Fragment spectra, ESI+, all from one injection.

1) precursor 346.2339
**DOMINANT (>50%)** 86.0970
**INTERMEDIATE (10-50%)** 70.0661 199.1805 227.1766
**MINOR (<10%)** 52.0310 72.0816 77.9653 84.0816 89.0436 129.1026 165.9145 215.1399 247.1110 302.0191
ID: [M+H]+ of C16H31N3O5; a weak lead is Leu-Leu-Thr, CC(C)CC(N)C(=O)NC(CC(C)C)C(=O)NC(C(=O)O)C(C)O or something close to it. Likely class: Polypeptides. It comes off at 84 s.
Annotated peaks: m/z 227.1766 C12H23N2O2+ (loss of C4H9NO3) | m/z 215.1399 C10H19N2O3+ (loss of C6H13NO2) | m/z 199.1805 C11H23N2O+ (loss of C5H9NO4) | m/z 129.1026 C6H13N2O+ | m/z 86.0970 C5H12N+ | m/z 84.0816 C5H10N+ | m/z 72.0816 C4H10N+ | m/z 70.0661 C4H8N+

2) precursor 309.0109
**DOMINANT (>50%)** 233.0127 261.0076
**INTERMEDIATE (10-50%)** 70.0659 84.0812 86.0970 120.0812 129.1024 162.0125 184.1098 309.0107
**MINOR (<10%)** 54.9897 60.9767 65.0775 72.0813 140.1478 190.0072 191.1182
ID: Best ion formula, uncertain: C11H9N4O3S2+. Another ion of the same compound would help confirm this. It comes off at 88 s.
Annotated peaks: m/z 309.0107 precursor | m/z 233.0127 C9H5N4O2S+ (loss of C2H4OS) | m/z 162.0125 C7H4N3S+ (loss of C4H5NO3S)

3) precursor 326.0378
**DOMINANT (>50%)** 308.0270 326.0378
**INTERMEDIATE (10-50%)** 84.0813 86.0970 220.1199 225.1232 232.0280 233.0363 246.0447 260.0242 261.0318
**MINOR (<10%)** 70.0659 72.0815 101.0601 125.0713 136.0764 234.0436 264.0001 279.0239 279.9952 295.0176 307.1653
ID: Likely Urothion, CSc1c(C(O)CO)sc2nc3nc(N)[nH]c(=O)c3nc12 (C11H11N5O3S2, [M+H]+). Likely class: Pteridines and derivatives. It comes off at 75 s.
Structure candidates for C11H11N5O3S2 [M+H]+, most likely first: 71% Urothion, CSc1c(C(O)CO)sc2nc3nc(N)[nH]c(=O)c3nc12 | 29% none of these
Annotated peaks: m/z 326.0378 precursor | m/z 308.0270 C11H10N5O2S2+ (loss of H2O) | m/z 279.9952 C9H6N5O2S2+ (loss of C2H6O) | m/z 279.0239 C10H9N5OS2+• | m/z 261.0318 C10H7N5O2S+• | m/z 260.0242 C10H6N5O2S+ (loss of CH6OS) | m/z 246.0447 C10H8N5OS+ (loss of CH4O2S) | m/z 233.0363 C9H7N5OS+• | m/z 136.0764 C8H10NO+ (loss of C3H2N4O2S2) | m/z 125.0713 C6H9N2O+ | m/z 101.0601 C5H9O2+ | m/z 70.0659 C4H8N+

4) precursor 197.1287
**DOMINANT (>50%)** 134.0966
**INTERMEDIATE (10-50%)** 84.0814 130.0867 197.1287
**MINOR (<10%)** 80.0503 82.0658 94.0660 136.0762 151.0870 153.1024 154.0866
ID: Likely alpha-Amino-1H-pyrrole-1-hexanoic acid, NC(CCCCn1cccc1)C(=O)O (C10H16N2O2, [M+H]+). Likely class: Carboxylic acids and derivatives. It comes off at 74 s.
Structure candidates for C10H16N2O2 [M+H]+, most likely first: 70% alpha-Amino-1H-pyrrole-1-hexanoic acid, NC(CCCCn1cccc1)C(=O)O | 30% none of these
Annotated peaks: m/z 197.1287 precursor | m/z 154.0866 C8H12NO2+ (loss of C2H5N) | m/z 153.1024 C8H13N2O+ (loss of C2H4O) | m/z 134.0966 C9H12N+ (loss of CH5NO2) | m/z 130.0867 C6H12NO2+ (loss of C4H5N) | m/z 84.0814 C5H10N+ (loss of C5H7NO2)

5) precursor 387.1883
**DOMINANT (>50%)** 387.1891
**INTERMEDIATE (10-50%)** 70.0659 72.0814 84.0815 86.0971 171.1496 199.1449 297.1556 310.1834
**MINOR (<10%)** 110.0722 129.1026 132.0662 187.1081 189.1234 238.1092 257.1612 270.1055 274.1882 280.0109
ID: Fragments with one fitting formula: 171.1496 C9H19N2O+, 132.0662 C5H10NO3+, 129.1026 C6H13N2O+, 86.0971 C5H12N+, 84.0815 C5H10N+, 72.0814 C4H10N+, 70.0659 C4H8N+. Possible markers: 86.0971 (leucine or isoleucine immonium), 84.0815 (lysine or pipecolate immonium), 70.0659 (proline immonium). It comes off at 76 s.

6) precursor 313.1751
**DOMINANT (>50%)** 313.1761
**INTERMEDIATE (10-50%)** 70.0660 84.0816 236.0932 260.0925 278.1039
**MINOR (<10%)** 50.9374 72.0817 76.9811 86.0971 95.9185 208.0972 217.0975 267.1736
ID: Best ion formula, uncertain: C15H25N2O5+. Another ion of the same compound would help confirm this. It comes off at 72 s.
Annotated peaks: m/z 313.1761 precursor | m/z 236.0932 C12H14NO4+ (loss of C3H11NO) | m/z 217.0975 C12H13N2O2+ (loss of C3H12O3) | m/z 208.0972 C11H14NO3+ (loss of C4H11NO2) | m/z 86.0971 C5H12N+ | m/z 84.0816 C5H10N+ | m/z 72.0817 C4H10N+ | m/z 70.0660 C4H8N+

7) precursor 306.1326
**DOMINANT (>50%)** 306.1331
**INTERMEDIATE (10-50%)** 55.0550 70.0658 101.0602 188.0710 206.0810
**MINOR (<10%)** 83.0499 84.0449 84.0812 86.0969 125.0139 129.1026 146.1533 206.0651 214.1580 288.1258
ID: Best ion formula, uncertain: C16H20NO5+. It comes off at 69 s.
Annotated peaks: m/z 306.1331 precursor | m/z 206.0810 C11H12NO3+ (loss of C5H8O2) | m/z 188.0710 C11H10NO2+ (loss of C5H10O3) | m/z 101.0602 C5H9O2+ | m/z 86.0969 C5H12N+ | m/z 84.0812 C5H10N+ | m/z 84.0449 C4H6NO+ | m/z 83.0499 C5H7O+ | m/z 70.0658 C4H8N+ | m/z 55.0550 C4H7+

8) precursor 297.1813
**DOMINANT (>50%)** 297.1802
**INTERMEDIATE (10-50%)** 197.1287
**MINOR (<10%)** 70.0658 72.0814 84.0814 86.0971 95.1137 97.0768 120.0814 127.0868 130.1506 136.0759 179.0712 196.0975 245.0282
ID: Best ion formula, uncertain: C15H25N2O4+. This scan alone may not settle the call. It comes off at 81 s.
Annotated peaks: m/z 297.1802 precursor | m/z 197.1287 C10H17N2O2+ (loss of C5H8O2) | m/z 196.0975 C10H14NO3+ (loss of C5H11NO) | m/z 179.0712 C10H11O3+ (loss of C5H14N2O) | m/z 136.0759 C8H10NO+ (loss of C7H15NO3) | m/z 127.0868 C6H11N2O+ (loss of C9H14O3) | m/z 120.0814 C8H10N+ (loss of C7H15NO4) | m/z 97.0768 C5H9N2+ | m/z 86.0971 C5H12N+ | m/z 84.0814 C5H10N+ | m/z 72.0814 C4H10N+ | m/z 70.0658 C4H8N+

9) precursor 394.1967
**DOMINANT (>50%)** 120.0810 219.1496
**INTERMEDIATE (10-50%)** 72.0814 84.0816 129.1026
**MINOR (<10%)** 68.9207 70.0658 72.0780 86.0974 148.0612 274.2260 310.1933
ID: [M+H]+ of C19H27N3O6; a weak lead is Val-Phe-Glu, CC(C)C(N)C(=O)NC(Cc1ccccc1)C(=O)NC(CCC(=O)O)C(=O)O or something close to it. Likely class: Polypeptides. It comes off at 77 s.
Structure candidates for C19H27N3O6 [M+H]+, most likely first: 66% Val-Phe-Glu, CC(C)C(N)C(=O)NC(Cc1ccccc1)C(=O)NC(CCC(=O)O)C(=O)O | 4% Phe-Val-Glu, CC(C)C(NC(=O)C(N)Cc1ccccc1)C(=O)NC(CCC(=O)O)C(=O)O | 30% none of these
Annotated peaks: m/z 219.1496 C13H19N2O+ (loss of C6H9NO5) | m/z 148.0612 C5H10NO4+ | m/z 129.1026 C6H13N2O+ | m/z 120.0810 C8H10N+ | m/z 86.0974 C5H12N+ | m/z 84.0816 C5H10N+ | m/z 72.0814 C4H10N+ | m/z 70.0658 C4H8N+

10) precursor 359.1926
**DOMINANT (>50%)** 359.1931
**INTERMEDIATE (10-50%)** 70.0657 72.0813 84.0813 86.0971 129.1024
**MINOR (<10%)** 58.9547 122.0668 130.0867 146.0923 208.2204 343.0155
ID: Best ion formula, uncertain: C15H27N4O6+. It comes off at 71 s.
Annotated peaks: m/z 359.1931 precursor | m/z 146.0923 C5H12N3O2+ | m/z 130.0867 C6H12NO2+ | m/z 129.1024 C6H13N2O+ | m/z 86.0971 C5H12N+ | m/z 84.0813 C5H10N+ | m/z 72.0813 C4H10N+ | m/z 70.0657 C4H8N+

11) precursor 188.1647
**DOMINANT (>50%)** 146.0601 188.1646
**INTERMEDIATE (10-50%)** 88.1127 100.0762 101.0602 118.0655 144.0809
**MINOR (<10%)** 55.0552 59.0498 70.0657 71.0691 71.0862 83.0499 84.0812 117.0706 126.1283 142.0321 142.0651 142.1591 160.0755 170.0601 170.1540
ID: C10H22NO2+; most likely C10H21NO2 as [M+H]+. No structure assigned. It comes off at 74 s.
Annotated peaks: m/z 188.1646 precursor | m/z 170.1540 C10H20NO+ (loss of H2O) | m/z 101.0602 C5H9O2+ (loss of C5H13N) | m/z 100.0762 C5H10NO+ (loss of C5H12O) | m/z 88.1127 C5H14N+ (loss of C5H8O2) | m/z 83.0499 C5H7O+ (loss of C5H15NO) | m/z 71.0862 C5H11+ (loss of C5H11NO2) | m/z 70.0657 C4H8N+ (loss of C6H14O2) | m/z 55.0552 C4H7+ (loss of C6H15NO2)

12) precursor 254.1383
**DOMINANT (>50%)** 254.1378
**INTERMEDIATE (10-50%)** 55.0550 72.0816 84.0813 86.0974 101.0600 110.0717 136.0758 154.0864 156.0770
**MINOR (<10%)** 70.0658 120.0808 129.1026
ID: Best ion formula, uncertain: C13H20NO4+. The call may need more than this one scan. It comes off at 69 s.
Annotated peaks: m/z 254.1378 precursor | m/z 154.0864 C8H12NO2+ (loss of C5H8O2) | m/z 101.0600 C5H9O2+ (loss of C8H11NO2) | m/z 55.0550 C4H7+ (loss of C9H13NO4)

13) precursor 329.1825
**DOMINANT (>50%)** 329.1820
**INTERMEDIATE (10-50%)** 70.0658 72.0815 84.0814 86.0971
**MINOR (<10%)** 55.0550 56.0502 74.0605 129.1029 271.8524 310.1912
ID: Best ion formula, uncertain: C14H25N4O5+. It comes off at 73 s.
Annotated peaks: m/z 329.1820 precursor | m/z 129.1029 C6H13N2O+ | m/z 86.0971 C5H12N+ | m/z 84.0814 C5H10N+ | m/z 74.0605 C3H8NO+ | m/z 72.0815 C4H10N+ | m/z 70.0658 C4H8N+ | m/z 56.0502 C3H6N+ | m/z 55.0550 C4H7+

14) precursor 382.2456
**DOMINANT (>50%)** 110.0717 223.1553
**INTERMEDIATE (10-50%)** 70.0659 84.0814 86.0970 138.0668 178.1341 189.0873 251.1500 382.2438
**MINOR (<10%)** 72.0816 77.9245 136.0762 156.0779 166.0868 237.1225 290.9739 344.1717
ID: [M+H]+ of C18H31N5O4; a weak lead is CCC(C)C(NC(=O)C(Cc1cnc[nH]1)NC(=O)C(N)CC(C)C)C(=O)O or something close to it. It comes off at 82 s.
Annotated peaks: m/z 382.2438 precursor | m/z 251.1500 C12H19N4O2+ (loss of C6H13NO2) | m/z 223.1553 C11H19N4O+ (loss of C7H13NO3) | m/z 189.0873 C7H13N2O4+ (loss of C11H19N3) | m/z 178.1341 C10H16N3+ | m/z 166.0868 C9H12NO2+ | m/z 156.0779 C6H10N3O2+ | m/z 138.0668 C6H8N3O+ | m/z 136.0762 C8H10NO+ | m/z 110.0717 C5H8N3+ | m/z 86.0970 C5H12N+ | m/z 84.0814 C5H10N+ | m/z 72.0816 C4H10N+ | m/z 70.0659 C4H8N+

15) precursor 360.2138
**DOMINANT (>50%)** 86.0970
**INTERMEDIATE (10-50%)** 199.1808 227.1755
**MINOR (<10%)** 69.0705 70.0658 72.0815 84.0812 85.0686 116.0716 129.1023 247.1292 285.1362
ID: C16H30N3O6+; most likely C16H29N3O6 as [M+H]+. No structure assigned. It comes off at 68 s.
Structure candidates for C16H29N3O6 [M+H]+, most likely first: 11% Ile-Ile-Asp, CCC(C)C(N)C(=O)NC(C(=O)NC(CC(=O)O)C(=O)O)C(C)CC | 9% Ile-Leu-Asp, CCC(C)C(N)C(=O)NC(CC(C)C)C(=O)NC(CC(=O)O)C(=O)O | 8% Leu-Ile-Asp, CCC(C)C(NC(=O)C(N)CC(C)C)C(=O)NC(CC(=O)O)C(=O)O | 6% Leu-Leu-Asp, CC(C)CC(N)C(=O)NC(CC(C)C)C(=O)NC(CC(=O)O)C(=O)O | 66% none of these
Annotated peaks: m/z 247.1292 C10H19N2O5+ (loss of C6H11NO) | m/z 227.1755 C12H23N2O2+ (loss of C4H7NO4) | m/z 199.1808 C11H23N2O+ (loss of C5H7NO5) | m/z 129.1023 C6H13N2O+ | m/z 86.0970 C5H12N+ | m/z 84.0812 C5H10N+ | m/z 72.0815 C4H10N+

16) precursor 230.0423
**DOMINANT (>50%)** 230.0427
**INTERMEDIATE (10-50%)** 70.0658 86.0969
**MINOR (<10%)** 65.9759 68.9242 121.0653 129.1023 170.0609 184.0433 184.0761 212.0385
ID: Ion formula C10H9NNaO4+; adduct and structure open. Another ion of the same compound would help confirm this. It comes off at 87 s.

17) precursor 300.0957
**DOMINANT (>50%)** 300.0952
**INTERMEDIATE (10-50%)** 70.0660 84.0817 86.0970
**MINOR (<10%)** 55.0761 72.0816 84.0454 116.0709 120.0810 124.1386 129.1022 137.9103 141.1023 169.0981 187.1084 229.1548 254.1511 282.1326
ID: Fragments with one fitting formula: 169.0981 C8H13N2O2+, 141.1023 C7H13N2O+, 120.0810 C8H10N+, 116.0709 C5H10NO2+, 86.0970 C5H12N+. Possible markers: 86.0970 (leucine or isoleucine immonium). It comes off at 81 s.

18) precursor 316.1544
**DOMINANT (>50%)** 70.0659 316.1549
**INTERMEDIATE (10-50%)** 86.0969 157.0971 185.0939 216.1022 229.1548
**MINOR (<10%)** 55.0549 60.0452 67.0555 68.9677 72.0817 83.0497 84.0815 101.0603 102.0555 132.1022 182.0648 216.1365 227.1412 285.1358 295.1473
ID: Fragments with one fitting formula: 132.1022 C6H14NO2+, 102.0555 C4H8NO2+, 101.0603 C5H9O2+, 86.0969 C5H12N+, 84.0815 C5H10N+, 83.0497 C5H7O+, 70.0659 C4H8N+, 55.0549 C4H7+. Possible markers: 86.0969 (leucine or isoleucine immonium), 84.0815 (lysine or pipecolate immonium), 70.0659 (proline immonium). It comes off at 69 s.

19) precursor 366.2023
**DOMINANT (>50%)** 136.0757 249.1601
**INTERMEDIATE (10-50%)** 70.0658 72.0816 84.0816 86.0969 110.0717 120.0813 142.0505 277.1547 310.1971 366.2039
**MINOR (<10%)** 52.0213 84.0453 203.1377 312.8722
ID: [M+H]+ of C18H27N3O5; a weak lead is Tyr-Leu-Ala, CC(C)CC(NC(=O)C(N)Cc1ccc(O)cc1)C(=O)NC(C)C(=O)O or something close to it. It comes off at 80 s.
Structure candidates for C18H27N3O5 [M+H]+, most likely first: 8% Tyr-Leu-Ala, CC(C)CC(NC(=O)C(N)Cc1ccc(O)cc1)C(=O)NC(C)C(=O)O | 3% Tyr-Ile-Ala, CCC(C)C(NC(=O)C(N)Cc1ccc(O)cc1)C(=O)NC(C)C(=O)O | 89% none of these
Annotated peaks: m/z 366.2039 precursor | m/z 277.1547 C15H21N2O3+ (loss of C3H7NO2) | m/z 249.1601 C14H21N2O2+ (loss of C4H7NO3) | m/z 142.0505 C6H8NO3+ | m/z 136.0757 C8H10NO+ | m/z 120.0813 C8H10N+ | m/z 110.0717 C5H8N3+ | m/z 86.0969 C5H12N+ | m/z 84.0816 C5H10N+ | m/z 84.0453 C4H6NO+ | m/z 72.0816 C4H10N+ | m/z 70.0658 C4H8N+

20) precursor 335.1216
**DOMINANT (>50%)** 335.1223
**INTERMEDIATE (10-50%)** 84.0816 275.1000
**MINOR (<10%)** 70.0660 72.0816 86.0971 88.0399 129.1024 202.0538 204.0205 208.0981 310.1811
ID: Best ion formula, uncertain: C14H20N2NaO6+. Another ion of the same compound would help confirm this. It comes off at 68 s.
Annotated peaks: m/z 335.1223 precursor | m/z 275.1000 C12H16N2NaO4+ (loss of C2H4O2) | m/z 208.0981 C11H14NO3+ (loss of C3H6NNaO3) | m/z 129.1024 C6H13N2O+ | m/z 88.0399 C3H6NO2+ | m/z 86.0971 C5H12N+ | m/z 84.0816 C5H10N+ | m/z 72.0816 C4H10N+ | m/z 70.0660 C4H8N+

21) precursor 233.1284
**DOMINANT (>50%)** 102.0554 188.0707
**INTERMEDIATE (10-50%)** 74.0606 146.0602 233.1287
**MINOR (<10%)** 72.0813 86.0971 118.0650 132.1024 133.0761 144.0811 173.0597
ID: Likely 2-(dimethylamino)-3-(1H-indol-3-yl)propanoic acid, CN(C)C(Cc1c[nH]c2ccccc12)C(=O)O (C13H16N2O2, [M+H]+). Likely class: Indoles and derivatives. It comes off at 70 s.
Structure candidates for C13H16N2O2 [M+H]+, most likely first: 70% 2-(dimethylamino)-3-(1H-indol-3-yl)propanoic acid, CN(C)C(Cc1c[nH]c2ccccc12)C(=O)O | 30% none of these
Annotated peaks: m/z 233.1287 precursor | m/z 188.0707 C11H10NO2+ (loss of C2H7N) | m/z 146.0602 C9H8NO+ (loss of C4H9NO) | m/z 144.0811 C10H10N+ (loss of C3H7NO2) | m/z 102.0554 C4H8NO2+ (loss of C9H9N) | m/z 86.0971 C5H12N+ (loss of C8H5NO2) | m/z 74.0606 C3H8NO+ (loss of C10H9NO)

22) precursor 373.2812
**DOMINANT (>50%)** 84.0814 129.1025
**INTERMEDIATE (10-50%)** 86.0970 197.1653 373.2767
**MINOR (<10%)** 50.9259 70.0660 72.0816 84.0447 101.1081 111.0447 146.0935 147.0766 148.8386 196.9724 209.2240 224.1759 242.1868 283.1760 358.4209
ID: [M+H]+ of C18H36N4O4; a weak lead is Leu-Lys-Leu, CC(C)CC(N)C(=O)NC(CCCCN)C(=O)NC(CC(C)C)C(=O)O or something close to it. Likely class: Polypeptides. It comes off at 74 s.
Annotated peaks: m/z 242.1868 C12H24N3O2+ (loss of C6H13NO2) | m/z 224.1759 C12H22N3O+ (loss of C6H15NO3) | m/z 197.1653 C11H21N2O+ (loss of C7H16N2O3) | m/z 147.0766 C5H11N2O3+ | m/z 146.0935 C5H12N3O2+ | m/z 129.1025 C6H13N2O+ | m/z 111.0447 C6H7O2+ | m/z 101.1081 C5H13N2+ | m/z 86.0970 C5H12N+ | m/z 84.0814 C5H10N+ | m/z 84.0447 C4H6NO+ | m/z 72.0816 C4H10N+ | m/z 70.0660 C4H8N+

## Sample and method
Sample origin: Homo sapiens
Mass spectrometer: Q Exactive
Extract: methanol-water (1:1)
Material: feces
Treatment: anti-inflammatory diet
Time: visit T2
Clinical group: rheumatoid arthritis
Method: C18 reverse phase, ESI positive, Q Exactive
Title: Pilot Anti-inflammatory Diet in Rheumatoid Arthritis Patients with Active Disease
